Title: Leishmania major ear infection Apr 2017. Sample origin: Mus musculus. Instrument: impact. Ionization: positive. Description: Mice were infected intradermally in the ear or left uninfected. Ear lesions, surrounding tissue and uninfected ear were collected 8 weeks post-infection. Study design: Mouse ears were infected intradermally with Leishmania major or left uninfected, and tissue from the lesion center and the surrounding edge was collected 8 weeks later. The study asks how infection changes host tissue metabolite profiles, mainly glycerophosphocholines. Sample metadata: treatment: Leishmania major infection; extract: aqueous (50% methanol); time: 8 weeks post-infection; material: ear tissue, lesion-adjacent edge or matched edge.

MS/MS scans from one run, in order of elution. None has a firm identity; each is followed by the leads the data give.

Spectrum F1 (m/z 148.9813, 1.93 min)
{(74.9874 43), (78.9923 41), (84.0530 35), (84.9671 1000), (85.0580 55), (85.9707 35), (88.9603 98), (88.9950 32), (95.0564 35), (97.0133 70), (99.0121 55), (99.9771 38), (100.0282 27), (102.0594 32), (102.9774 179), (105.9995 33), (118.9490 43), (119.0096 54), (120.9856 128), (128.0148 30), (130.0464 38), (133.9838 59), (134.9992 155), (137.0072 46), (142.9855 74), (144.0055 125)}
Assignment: Reads as inorganic or metal-containing ion. This scan alone may not settle the call. (p = 0.78)

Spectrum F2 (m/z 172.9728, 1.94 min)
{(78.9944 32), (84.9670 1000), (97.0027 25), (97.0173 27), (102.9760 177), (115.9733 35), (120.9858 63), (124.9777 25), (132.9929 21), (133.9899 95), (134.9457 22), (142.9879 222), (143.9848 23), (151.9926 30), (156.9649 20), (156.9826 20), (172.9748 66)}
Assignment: Reads as inorganic or metal-containing ion. (p = 0.80)

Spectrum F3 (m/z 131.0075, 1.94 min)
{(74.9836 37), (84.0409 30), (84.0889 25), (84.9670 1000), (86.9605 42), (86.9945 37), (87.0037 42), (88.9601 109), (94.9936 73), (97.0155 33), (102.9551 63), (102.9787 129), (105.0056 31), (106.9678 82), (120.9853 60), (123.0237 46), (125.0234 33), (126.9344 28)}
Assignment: Reads as inorganic or metal-containing ion. (p = 0.80)
